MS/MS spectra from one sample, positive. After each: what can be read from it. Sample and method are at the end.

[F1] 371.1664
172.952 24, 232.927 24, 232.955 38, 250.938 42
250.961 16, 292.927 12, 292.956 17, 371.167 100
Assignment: Best ion formula, uncertain: C16H28NaO8+. This ion alone may not settle the call. Much of the strong signal is not assigned to this ion.

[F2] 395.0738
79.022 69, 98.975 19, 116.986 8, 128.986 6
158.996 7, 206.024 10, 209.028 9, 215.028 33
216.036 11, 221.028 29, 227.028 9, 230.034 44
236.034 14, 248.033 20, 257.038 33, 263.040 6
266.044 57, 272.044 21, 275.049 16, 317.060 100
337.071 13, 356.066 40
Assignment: Best ion formula, uncertain: C16H20KO9+. This ion alone may not settle the call. Much of the strong signal is not assigned to this ion.

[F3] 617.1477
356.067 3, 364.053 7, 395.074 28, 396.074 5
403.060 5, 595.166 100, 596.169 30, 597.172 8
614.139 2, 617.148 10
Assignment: Best ion formula, uncertain: C27H30NaO15+. Much of the strong signal is not assigned to this ion.

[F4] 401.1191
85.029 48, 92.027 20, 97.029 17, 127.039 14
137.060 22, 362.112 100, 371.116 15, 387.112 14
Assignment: Low-mass fragments fit 137.060 C8H9O2+, 127.039 C6H7O3+, 97.029 C5H5O2+, 85.029 C4H5O2+.

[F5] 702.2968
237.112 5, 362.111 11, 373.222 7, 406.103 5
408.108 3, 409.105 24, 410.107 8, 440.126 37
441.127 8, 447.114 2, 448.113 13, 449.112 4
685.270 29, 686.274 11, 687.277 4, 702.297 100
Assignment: Precursor loses NH3 to 685.270. Assigned ions: 685.270 C32H38N8NaO8+, 409.105 C24H18NaO5+. Best ion formula, uncertain: C32H41N9NaO8+.

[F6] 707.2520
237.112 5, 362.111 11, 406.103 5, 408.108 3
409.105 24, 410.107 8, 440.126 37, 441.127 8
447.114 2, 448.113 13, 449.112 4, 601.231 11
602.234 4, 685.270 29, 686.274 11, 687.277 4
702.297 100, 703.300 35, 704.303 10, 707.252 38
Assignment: Best ion formula, uncertain: C32H44NaO16+. This ion alone may not settle the call. Much of the strong signal is not assigned to this ion.

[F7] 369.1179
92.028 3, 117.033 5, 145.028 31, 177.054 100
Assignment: Peaks explained: 177.054 C10H9O3+, 145.028 C9H5O2+, 117.033 C8H5O+. [M+H]+ of C17H20O9; probably 3-O-Feruloylquinic acid, COc1cc(C=CC(=O)OC2CC(O)(C(=O)O)CC(O)C2O)ccc1O or a near isomer.
Ranked candidates for C17H20O9 [M+H]+: 3-O-Feruloylquinic acid, COc1cc(C=CC(=O)OC2CC(O)(C(=O)O)CC(O)C2O)ccc1O (0.32); Methyl chlorogenate, COC(=O)C1(O)CC(O)C(O)C(OC(=O)C=Cc2ccc(O)c(O)c2)C1 (0.27); 4-Feruloylquinic acid, COc1cc(C=CC(=O)OC2C(O)CC(O)(C(=O)O)CC2O)ccc1O (0.17); COC(=O)C1OCC(OC(=O)C=Cc2ccc(O)c(OC)c2)C(O)C1O (0.03); something else (0.21)

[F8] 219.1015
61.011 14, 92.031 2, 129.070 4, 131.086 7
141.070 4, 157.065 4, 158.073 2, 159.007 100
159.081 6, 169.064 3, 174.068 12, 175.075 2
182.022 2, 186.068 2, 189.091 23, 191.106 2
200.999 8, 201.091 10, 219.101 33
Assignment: Precursor loses CH2O to 189.091. Assigned ions: 201.091 C13H13O2+, 189.091 C12H13O2+, 131.086 C10H11+. Best ion formula, uncertain: C13H15O3+.

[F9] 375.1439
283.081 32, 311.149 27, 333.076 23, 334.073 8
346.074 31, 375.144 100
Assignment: Best ion formula, uncertain: C20H23O7+.

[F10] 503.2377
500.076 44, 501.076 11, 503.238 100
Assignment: Ion formula C26H35N2O8+; adduct and structure open. A better scan would help confirm this.

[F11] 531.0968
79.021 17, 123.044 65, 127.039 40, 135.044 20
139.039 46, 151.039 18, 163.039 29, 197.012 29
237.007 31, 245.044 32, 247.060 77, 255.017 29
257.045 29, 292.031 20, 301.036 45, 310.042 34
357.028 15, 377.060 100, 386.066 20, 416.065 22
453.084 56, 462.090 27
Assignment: Low-mass fragments fit 139.039 C7H7O3+, 127.039 C6H7O3+, 123.044 C7H7O2+. Formula candidates: C26H19N4O7S+, score 0.11.

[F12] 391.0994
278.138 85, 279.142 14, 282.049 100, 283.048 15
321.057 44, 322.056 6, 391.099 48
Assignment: Ion formula C17H20NaO9+; adduct and structure open. This ion alone may not settle the call.

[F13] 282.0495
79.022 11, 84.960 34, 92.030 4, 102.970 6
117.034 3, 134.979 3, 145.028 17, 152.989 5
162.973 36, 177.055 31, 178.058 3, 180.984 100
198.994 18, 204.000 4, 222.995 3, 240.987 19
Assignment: Reads as inorganic or metal-containing ion.

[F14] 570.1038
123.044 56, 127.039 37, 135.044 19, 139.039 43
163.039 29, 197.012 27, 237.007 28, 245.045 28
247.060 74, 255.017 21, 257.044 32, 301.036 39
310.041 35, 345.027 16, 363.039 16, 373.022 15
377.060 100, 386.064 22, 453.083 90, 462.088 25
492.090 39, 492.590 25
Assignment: Low-mass fragments fit 139.039 C7H7O3+, 127.039 C6H7O3+, 123.044 C7H7O2+.

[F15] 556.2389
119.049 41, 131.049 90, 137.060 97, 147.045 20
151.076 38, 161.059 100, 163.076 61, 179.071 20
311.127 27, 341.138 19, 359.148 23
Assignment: Peaks explained: 163.076 C10H11O2+, 161.059 C10H9O2+, 151.076 C9H11O2+, 137.060 C8H9O2+, 131.049 C9H7O+, 119.049 C8H7O+. Tentatively COc1cc(C(OC2OC(CO)C(O)C(O)C2O)C(CO)Oc2ccc(C=CCO)cc2OC)ccc1O or a related isomer (C26H34O12, [M+NH4]+).
Ranked candidates for C26H34O12 [M+NH4]+: Citrusin A, COc1cc(C=CCO)ccc1OC(CO)C(O)c1ccc(OC2OC(CO)C(O)C(O)C2O)c(OC)c1 (0.30); COc1ccc(C(OC2OC(CO)C(O)C(O)C2O)C(CO)Oc2ccc(C=CCO)cc2OC)cc1O (0.13); COc1cc(C(OC2OC(CO)C(O)C(O)C2O)C(CO)Oc2ccc(C=CCO)cc2OC)ccc1O (0.11); COc1cc(C(O)C(CO)Oc2ccc(C=CCOC3OC(CO)C(O)C(O)C3O)cc2OC)ccc1O (0.07); COc1cc(C(O)C(COC2OC(CO)C(O)C(O)C2O)Oc2ccc(C=CCO)cc2OC)ccc1O (0.07); something else (0.32)

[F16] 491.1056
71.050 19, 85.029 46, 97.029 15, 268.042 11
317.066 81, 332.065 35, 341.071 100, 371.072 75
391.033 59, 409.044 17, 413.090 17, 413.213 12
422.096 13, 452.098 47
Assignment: Low-mass fragments fit 97.029 C5H5O2+, 85.029 C4H5O2+.

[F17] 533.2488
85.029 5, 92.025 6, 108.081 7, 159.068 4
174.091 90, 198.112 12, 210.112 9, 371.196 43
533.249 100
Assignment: Precursor loses C6H10O5 to 371.196. Main product ions: 371.196 C21H27N2O4+, 174.091 C11H12NO+. Best ion formula, uncertain: C27H37N2O9+.

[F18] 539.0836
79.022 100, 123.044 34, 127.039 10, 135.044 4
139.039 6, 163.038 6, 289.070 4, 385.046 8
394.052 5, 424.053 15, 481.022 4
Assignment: Low-mass fragments fit 139.039 C7H7O3+, 127.039 C6H7O3+, 123.044 C7H7O2+.

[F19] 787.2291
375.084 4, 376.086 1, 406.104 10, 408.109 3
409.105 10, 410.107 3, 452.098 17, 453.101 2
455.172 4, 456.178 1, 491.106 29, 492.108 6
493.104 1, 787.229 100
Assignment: Ion formula C34H43O21+; adduct and structure open. A better scan would help confirm this.

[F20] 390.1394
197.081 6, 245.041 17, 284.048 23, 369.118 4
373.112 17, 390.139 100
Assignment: Precursor loses NH3 to 373.112. Ion formula C16H24NO10+; adduct and structure open. A better scan would help confirm this.

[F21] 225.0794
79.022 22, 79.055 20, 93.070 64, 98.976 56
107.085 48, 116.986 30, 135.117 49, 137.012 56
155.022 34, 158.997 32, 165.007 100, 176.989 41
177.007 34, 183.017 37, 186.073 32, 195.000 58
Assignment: Precursor loses C6H10O4 to 79.022. Low-mass fragments fit 107.085 C8H11+, 93.070 C7H9+, 79.055 C6H7+.

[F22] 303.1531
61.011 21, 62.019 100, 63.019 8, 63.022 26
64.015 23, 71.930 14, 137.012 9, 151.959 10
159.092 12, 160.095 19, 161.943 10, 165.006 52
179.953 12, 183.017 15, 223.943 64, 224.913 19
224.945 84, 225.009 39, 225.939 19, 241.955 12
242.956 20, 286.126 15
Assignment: Precursor loses NH3 to 286.126. Low-mass fragments fit 159.092 C10H11N2+.
